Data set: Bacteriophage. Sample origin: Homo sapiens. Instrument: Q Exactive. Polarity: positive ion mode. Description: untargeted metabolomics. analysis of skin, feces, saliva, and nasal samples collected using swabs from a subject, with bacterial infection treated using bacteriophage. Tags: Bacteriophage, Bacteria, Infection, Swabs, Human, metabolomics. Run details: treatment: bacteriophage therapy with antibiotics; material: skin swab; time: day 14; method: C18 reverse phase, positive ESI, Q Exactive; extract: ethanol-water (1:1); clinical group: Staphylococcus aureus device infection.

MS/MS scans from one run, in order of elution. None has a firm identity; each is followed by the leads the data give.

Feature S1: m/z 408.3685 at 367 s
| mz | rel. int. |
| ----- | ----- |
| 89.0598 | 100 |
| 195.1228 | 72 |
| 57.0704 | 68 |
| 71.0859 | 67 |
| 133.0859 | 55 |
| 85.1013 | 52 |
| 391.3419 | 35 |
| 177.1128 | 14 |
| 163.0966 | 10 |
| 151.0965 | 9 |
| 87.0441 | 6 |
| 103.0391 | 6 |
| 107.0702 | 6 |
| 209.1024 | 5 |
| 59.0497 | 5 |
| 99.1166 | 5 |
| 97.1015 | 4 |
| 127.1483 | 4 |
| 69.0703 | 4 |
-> Tentatively 2-[2-[2-(2-tetradecoxyethoxy)ethoxy]ethoxy]ethanol, CCCCCCCCCCCCCCOCCOCCOCCOCCO or a related isomer (C22H46O5, [M+NH4]+). Class: Organooxygen compounds.
Peak formulas, by exact mass: 391.3419 = C22H47O5+ loss of NH3; 195.1228 = C8H19O5+; 163.0966 = C7H15O4+; 151.0965 = C6H15O4+; 127.1483 = C9H19+; 107.0702 = C4H11O3+; 103.0391 = C4H7O3+; 99.1166 = C7H15+; 97.1015 = C7H13+; 87.0441 = C4H7O2+; 85.1013 = C6H13+; 71.0859 = C5H11+; 69.0703 = C5H9+; 59.0497 = C3H7O+; 57.0704 = C4H9+
Ranked candidates for C22H46O5 [M+NH4]+: 2-[2-[2-(2-tetradecoxyethoxy)ethoxy]ethoxy]ethanol, CCCCCCCCCCCCCCOCCOCCOCCOCCO (0.69); something else (0.31)

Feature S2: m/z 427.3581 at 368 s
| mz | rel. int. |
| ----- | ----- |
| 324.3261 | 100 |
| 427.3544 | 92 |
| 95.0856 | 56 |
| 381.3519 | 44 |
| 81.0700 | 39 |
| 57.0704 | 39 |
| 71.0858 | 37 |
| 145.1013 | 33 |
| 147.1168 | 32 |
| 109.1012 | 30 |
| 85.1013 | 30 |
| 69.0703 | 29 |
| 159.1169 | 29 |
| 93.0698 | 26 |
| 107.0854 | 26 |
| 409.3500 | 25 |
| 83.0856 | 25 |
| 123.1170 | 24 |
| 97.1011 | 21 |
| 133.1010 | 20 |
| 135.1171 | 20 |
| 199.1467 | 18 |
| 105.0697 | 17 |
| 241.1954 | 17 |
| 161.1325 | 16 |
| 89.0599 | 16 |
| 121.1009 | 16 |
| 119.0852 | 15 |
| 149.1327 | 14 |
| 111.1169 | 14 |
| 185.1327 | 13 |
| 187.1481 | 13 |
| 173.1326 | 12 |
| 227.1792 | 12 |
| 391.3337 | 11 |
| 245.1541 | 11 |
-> Composition C29H47O2+; not identified further. A better scan would help confirm this.
Peak formulas, by exact mass: 427.3544 = precursor; 381.3519 = C28H45+ loss of CH2O2; 245.1541 = C16H21O2+; 241.1954 = C18H25+; 227.1792 = C17H23+; 187.1481 = C14H19+; 185.1327 = C14H17+; 173.1326 = C13H17+; 161.1325 = C12H17+; 159.1169 = C12H15+; 149.1327 = C11H17+; 147.1168 = C11H15+; 145.1013 = C11H13+; 135.1171 = C10H15+; 133.1010 = C10H13+; 123.1170 = C9H15+; 121.1009 = C9H13+; 119.0852 = C9H11+; 111.1169 = C8H15+; 109.1012 = C8H13+; 107.0854 = C8H11+; 105.0697 = C8H9+; 97.1011 = C7H13+; 95.0856 = C7H11+; 93.0698 = C7H9+; 85.1013 = C6H13+; 83.0856 = C6H11+; 81.0700 = C6H9+; 71.0858 = C5H11+; 69.0703 = C5H9+; 57.0704 = C4H9+

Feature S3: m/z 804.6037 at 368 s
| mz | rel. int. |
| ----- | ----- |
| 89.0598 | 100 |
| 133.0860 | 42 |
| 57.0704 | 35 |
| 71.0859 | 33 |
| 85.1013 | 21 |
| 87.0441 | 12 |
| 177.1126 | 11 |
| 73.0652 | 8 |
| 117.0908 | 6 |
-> Tentatively CCCCCCCCCCCCCCOCCOCCOCCOCCOCCOCCOCCOCCOCCOCCOCCOCCOCCO or a related isomer (C40H82O14, [M+NH4]+). Class: Organooxygen compounds.
Peak formulas, by exact mass: 177.1126 = C8H17O4+; 133.0860 = C6H13O3+; 117.0908 = C6H13O2+; 89.0598 = C4H9O2+; 87.0441 = C4H7O2+; 85.1013 = C6H13+; 73.0652 = C4H9O+; 71.0859 = C5H11+; 57.0704 = C4H9+
Ranked candidates for C40H82O14 [M+NH4]+: CCCCCCCCCCCCCCOCCOCCOCCOCCOCCOCCOCCOCCOCCOCCOCCOCCOCCO (0.52); something else (0.48)

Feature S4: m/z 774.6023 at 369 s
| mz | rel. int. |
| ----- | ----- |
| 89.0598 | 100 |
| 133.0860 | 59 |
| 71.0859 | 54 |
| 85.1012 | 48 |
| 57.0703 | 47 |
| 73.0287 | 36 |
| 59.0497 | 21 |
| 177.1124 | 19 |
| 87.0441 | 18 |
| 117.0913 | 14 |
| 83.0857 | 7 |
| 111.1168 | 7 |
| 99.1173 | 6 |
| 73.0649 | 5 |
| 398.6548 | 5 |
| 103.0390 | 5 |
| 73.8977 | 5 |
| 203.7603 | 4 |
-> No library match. No confident formula. By mass alone: 133.0860 C6H13O3+, 117.0913 C6H13O2+, 111.1168 C8H15+, 99.1173 C7H15+, 89.0598 C4H9O2+, 87.0441 C4H7O2+, 85.1012 C6H13+, 83.0857 C6H11+, 73.0649 C4H9O+, 73.0287 C3H5O2+, 71.0859 C5H11+, 57.0703 C4H9+.

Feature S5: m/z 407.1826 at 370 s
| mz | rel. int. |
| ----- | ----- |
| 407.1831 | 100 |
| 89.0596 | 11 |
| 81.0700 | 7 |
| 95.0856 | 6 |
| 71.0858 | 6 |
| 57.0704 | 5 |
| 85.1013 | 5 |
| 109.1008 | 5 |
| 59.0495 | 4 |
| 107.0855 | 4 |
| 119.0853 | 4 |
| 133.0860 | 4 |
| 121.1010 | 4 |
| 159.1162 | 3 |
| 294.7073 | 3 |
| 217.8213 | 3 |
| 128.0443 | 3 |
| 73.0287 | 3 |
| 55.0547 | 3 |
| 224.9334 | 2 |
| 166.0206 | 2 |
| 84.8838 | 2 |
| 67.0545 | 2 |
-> Ion formula probably C23H28NaO5+. A better scan would help confirm this.
Peak formulas, by exact mass: 407.1831 = precursor; 159.1162 = C12H15+; 121.1010 = C9H13+; 119.0853 = C9H11+; 109.1008 = C8H13+; 107.0855 = C8H11+; 95.0856 = C7H11+; 85.1013 = C6H13+; 81.0700 = C6H9+; 73.0287 = C3H5O2+; 71.0858 = C5H11+; 67.0545 = C5H7+; 59.0495 = C3H7O+; 57.0704 = C4H9+; 55.0547 = C4H7+

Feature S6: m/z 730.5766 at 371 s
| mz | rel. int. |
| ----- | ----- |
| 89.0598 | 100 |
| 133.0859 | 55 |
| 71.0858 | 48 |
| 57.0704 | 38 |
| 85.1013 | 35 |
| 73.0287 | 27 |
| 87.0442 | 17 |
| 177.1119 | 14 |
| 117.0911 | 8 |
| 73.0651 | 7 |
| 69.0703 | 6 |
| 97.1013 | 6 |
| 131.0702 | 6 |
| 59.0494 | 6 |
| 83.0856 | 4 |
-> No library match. No confident formula. By mass alone: 133.0859 C6H13O3+, 131.0702 C6H11O3+, 117.0911 C6H13O2+, 97.1013 C7H13+, 89.0598 C4H9O2+, 87.0442 C4H7O2+, 85.1013 C6H13+, 73.0651 C4H9O+, 73.0287 C3H5O2+, 71.0858 C5H11+, 69.0703 C5H9+, 59.0494 C3H7O+, 57.0704 C4H9+.

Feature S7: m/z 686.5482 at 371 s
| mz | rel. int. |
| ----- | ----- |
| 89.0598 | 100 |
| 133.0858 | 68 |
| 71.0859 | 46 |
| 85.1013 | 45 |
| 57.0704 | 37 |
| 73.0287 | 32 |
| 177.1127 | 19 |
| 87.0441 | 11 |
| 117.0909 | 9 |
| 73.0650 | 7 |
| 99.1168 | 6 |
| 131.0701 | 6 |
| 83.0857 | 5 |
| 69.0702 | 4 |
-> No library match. No confident formula. By mass alone: 133.0858 C6H13O3+, 131.0701 C6H11O3+, 117.0909 C6H13O2+, 99.1168 C7H15+, 89.0598 C4H9O2+, 87.0441 C4H7O2+, 85.1013 C6H13+, 83.0857 C6H11+, 73.0650 C4H9O+, 73.0287 C3H5O2+, 71.0859 C5H11+, 57.0704 C4H9+.

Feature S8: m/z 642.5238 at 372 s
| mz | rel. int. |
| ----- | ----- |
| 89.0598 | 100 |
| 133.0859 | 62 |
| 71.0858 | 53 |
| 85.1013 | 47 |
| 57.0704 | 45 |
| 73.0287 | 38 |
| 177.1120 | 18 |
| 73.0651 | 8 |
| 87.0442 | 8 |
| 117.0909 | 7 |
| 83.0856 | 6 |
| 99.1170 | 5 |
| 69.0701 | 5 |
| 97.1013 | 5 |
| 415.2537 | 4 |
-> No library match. No confident formula. By mass alone: 133.0859 C6H13O3+, 117.0909 C6H13O2+, 99.1170 C7H15+, 89.0598 C4H9O2+, 87.0442 C4H7O2+, 85.1013 C6H13+, 83.0856 C6H11+, 73.0651 C4H9O+, 73.0287 C3H5O2+, 71.0858 C5H11+, 69.0701 C5H9+, 57.0704 C4H9+.

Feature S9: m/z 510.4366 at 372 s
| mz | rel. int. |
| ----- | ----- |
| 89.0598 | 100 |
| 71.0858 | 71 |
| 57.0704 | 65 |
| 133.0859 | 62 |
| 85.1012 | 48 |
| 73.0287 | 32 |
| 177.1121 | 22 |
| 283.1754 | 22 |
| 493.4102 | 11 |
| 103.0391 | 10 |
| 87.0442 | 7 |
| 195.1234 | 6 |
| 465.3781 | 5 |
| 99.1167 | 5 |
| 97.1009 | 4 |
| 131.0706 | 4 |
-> Tentatively CCCCCCCCCCCCCCCOCCOCCOCCOCCOCCOCCO or a related isomer (C27H56O7, [M+NH4]+). Class: Organooxygen compounds.
Peak formulas, by exact mass: 493.4102 = C27H57O7+ loss of NH3; 465.3781 = C25H53O7+ loss of C2H7N; 283.1754 = C12H27O7+; 195.1234 = C8H19O5+; 131.0706 = C6H11O3+; 103.0391 = C4H7O3+; 99.1167 = C7H15+; 97.1009 = C7H13+; 87.0442 = C4H7O2+; 85.1012 = C6H13+; 73.0287 = C3H5O2+; 71.0858 = C5H11+; 57.0704 = C4H9+
Ranked candidates for C27H56O7 [M+NH4]+: CCCCCCCCCCCCCCCOCCOCCOCCOCCOCCOCCO (0.63); something else (0.37)

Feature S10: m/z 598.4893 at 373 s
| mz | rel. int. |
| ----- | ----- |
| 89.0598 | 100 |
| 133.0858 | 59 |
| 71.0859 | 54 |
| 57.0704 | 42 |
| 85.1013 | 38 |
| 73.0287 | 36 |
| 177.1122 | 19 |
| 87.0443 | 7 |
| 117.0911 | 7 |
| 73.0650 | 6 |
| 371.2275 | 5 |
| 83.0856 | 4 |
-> Tentatively CCCCCCCCCCCCCCCOCCOCCOCCOCCOCCOCCOCCOCCO or a related isomer (C31H64O9, [M+NH4]+). Class: Organooxygen compounds.
Peak formulas, by exact mass: 371.2275 = C16H35O9+; 117.0911 = C6H13O2+; 87.0443 = C4H7O2+; 85.1013 = C6H13+; 83.0856 = C6H11+; 73.0650 = C4H9O+; 73.0287 = C3H5O2+; 71.0859 = C5H11+; 57.0704 = C4H9+
Ranked candidates for C31H64O9 [M+NH4]+: CCCCCCCCCCCCCCCOCCOCCOCCOCCOCCOCCOCCOCCO (0.65); something else (0.35)

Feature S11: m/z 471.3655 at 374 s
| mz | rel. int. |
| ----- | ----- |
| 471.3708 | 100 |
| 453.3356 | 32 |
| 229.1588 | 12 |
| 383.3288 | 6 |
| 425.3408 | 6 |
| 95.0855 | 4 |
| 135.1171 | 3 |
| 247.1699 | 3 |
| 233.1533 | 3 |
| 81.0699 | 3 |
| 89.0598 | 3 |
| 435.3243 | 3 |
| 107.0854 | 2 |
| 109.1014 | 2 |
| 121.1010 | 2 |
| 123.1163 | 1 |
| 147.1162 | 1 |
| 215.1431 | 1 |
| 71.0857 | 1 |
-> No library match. No confident formula. By mass alone: 135.1171 C10H15+, 109.1014 C8H13+, 107.0854 C8H11+, 95.0855 C7H11+, 89.0598 C4H9O2+, 81.0699 C6H9+.

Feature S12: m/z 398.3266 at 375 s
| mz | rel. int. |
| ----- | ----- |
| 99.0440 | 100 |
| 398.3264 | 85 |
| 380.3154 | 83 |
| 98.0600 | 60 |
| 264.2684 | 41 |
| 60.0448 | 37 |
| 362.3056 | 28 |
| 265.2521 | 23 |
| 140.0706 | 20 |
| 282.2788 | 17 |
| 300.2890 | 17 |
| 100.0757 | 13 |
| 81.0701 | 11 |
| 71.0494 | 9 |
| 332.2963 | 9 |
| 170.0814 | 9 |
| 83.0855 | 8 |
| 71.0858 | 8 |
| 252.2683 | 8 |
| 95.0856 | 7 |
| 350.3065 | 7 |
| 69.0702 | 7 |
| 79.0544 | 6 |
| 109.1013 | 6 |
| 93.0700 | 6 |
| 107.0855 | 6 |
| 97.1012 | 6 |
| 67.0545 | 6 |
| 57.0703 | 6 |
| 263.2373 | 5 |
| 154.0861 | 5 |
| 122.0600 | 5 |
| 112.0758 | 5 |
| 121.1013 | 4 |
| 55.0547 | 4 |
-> Ion formula probably C23H44NO4+.
Peak formulas, by exact mass: 398.3264 = precursor; 380.3154 = C23H42NO3+ loss of H2O; 362.3056 = C23H40NO2+ loss of 2 H2O; 300.2890 = C18H38NO2+ loss of C5H6O2; 282.2788 = C18H36NO+; 265.2521 = C18H33O+; 264.2684 = C18H34N+; 263.2373 = C18H31O+; 252.2683 = C17H34N+; 170.0814 = C8H12NO3+; 154.0861 = C8H12NO2+; 140.0706 = C7H10NO2+; 122.0600 = C7H8NO+; 121.1013 = C9H13+; 112.0758 = C6H10NO+; 109.1013 = C8H13+; 107.0855 = C8H11+; 100.0757 = C5H10NO+; 99.0440 = C5H7O2+; 98.0600 = C5H8NO+; 97.1012 = C7H13+; 95.0856 = C7H11+; 93.0700 = C7H9+; 83.0855 = C6H11+; 81.0701 = C6H9+; 79.0544 = C6H7+; 71.0858 = C5H11+; 71.0494 = C4H7O+; 69.0702 = C5H9+; 67.0545 = C5H7+; 60.0448 = C2H6NO+; 57.0703 = C4H9+; 55.0547 = C4H7+

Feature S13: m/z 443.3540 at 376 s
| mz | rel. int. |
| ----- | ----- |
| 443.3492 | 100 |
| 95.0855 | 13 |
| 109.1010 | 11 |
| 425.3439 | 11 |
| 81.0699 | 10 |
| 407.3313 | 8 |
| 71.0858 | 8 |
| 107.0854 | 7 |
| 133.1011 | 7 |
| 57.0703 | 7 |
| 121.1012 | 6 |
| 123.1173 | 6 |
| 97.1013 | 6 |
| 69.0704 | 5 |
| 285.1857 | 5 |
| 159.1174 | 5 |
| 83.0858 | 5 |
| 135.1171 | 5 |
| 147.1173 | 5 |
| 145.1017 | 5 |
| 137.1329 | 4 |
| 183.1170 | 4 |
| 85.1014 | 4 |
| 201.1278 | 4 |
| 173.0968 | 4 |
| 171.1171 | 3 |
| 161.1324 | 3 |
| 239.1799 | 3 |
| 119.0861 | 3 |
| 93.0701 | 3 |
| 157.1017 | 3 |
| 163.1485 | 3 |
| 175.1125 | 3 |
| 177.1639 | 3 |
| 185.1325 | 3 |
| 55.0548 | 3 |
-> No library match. Tentative formulas, best first: C26H51O3S+ (score 0.15, explains 82%). Precursor loses H2O to 425.3439. By mass alone: 171.1171 C13H15+, 163.1485 C12H19+, 161.1324 C12H17+, 157.1017 C12H13+, 147.1173 C11H15+, 137.1329 C10H17+, 135.1171 C10H15+, 133.1011 C10H13+, 123.1173 C9H15+, 121.1012 C9H13+, 109.1010 C8H13+, 107.0854 C8H11+, 97.1013 C7H13+, 95.0855 C7H11+, 93.0701 C7H9+, 85.1014 C6H13+, 83.0858 C6H11+, 81.0699 C6H9+, 71.0858 C5H11+, 69.0704 C5H9+, 57.0703 C4H9+.

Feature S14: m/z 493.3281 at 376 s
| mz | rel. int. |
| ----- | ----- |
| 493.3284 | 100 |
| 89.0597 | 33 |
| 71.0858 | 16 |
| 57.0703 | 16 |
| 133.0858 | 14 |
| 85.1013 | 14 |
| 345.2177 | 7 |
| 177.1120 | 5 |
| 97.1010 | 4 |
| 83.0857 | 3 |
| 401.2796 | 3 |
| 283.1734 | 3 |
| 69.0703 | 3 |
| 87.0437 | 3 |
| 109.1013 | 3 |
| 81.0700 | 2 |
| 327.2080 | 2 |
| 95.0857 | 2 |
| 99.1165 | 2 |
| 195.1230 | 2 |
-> Ion formula probably C30H46NaO4+. Another ion of the same compound would help confirm this.
Peak formulas, by exact mass: 493.3284 = precursor; 345.2177 = C23H30NaO+; 109.1013 = C8H13+; 99.1165 = C7H15+; 97.1010 = C7H13+; 95.0857 = C7H11+; 87.0437 = C4H7O2+; 85.1013 = C6H13+; 83.0857 = C6H11+; 81.0700 = C6H9+; 71.0858 = C5H11+; 69.0703 = C5H9+; 57.0703 = C4H9+

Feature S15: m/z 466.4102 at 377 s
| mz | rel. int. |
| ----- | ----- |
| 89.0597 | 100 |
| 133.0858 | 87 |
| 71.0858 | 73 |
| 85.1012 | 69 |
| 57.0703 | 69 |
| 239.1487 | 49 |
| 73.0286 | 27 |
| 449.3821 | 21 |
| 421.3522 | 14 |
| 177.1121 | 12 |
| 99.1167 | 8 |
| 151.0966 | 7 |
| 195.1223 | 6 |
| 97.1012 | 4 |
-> Tentatively CCCCCCCCCCCCCCCOCCOCCOCCOCCOCCO or a related isomer (C25H52O6, [M+NH4]+). Class: Organooxygen compounds.
Peak formulas, by exact mass: 449.3821 = C25H53O6+ loss of NH3; 421.3522 = C23H49O6+ loss of C2H7N; 239.1487 = C10H23O6+; 195.1223 = C8H19O5+; 151.0966 = C6H15O4+; 99.1167 = C7H15+; 97.1012 = C7H13+; 85.1012 = C6H13+; 73.0286 = C3H5O2+; 71.0858 = C5H11+; 57.0703 = C4H9+
Ranked candidates for C25H52O6 [M+NH4]+: CCCCCCCCCCCCCCCOCCOCCOCCOCCOCCO (0.55); something else (0.45)

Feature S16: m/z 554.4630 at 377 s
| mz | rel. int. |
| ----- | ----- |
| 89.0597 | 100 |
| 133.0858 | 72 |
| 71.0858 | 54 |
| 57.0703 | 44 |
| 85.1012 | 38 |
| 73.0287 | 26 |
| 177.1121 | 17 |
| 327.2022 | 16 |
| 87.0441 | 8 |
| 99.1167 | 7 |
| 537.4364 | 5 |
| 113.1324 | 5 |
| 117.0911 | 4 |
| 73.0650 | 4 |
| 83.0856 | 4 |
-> Tentatively CCCCCCCCCCCCCCCOCCOCCOCCOCCOCCOCCOCCO or a related isomer (C29H60O8, [M+NH4]+). Class: Organooxygen compounds.
Peak formulas, by exact mass: 537.4364 = C29H61O8+ loss of NH3; 327.2022 = C14H31O8+; 117.0911 = C6H13O2+; 113.1324 = C8H17+; 99.1167 = C7H15+; 87.0441 = C4H7O2+; 85.1012 = C6H13+; 83.0856 = C6H11+; 73.0650 = C4H9O+; 73.0287 = C3H5O2+; 71.0858 = C5H11+; 57.0703 = C4H9+
Ranked candidates for C29H60O8 [M+NH4]+: CCCCCCCCCCCCCCCOCCOCCOCCOCCOCCOCCOCCO (0.64); something else (0.36)
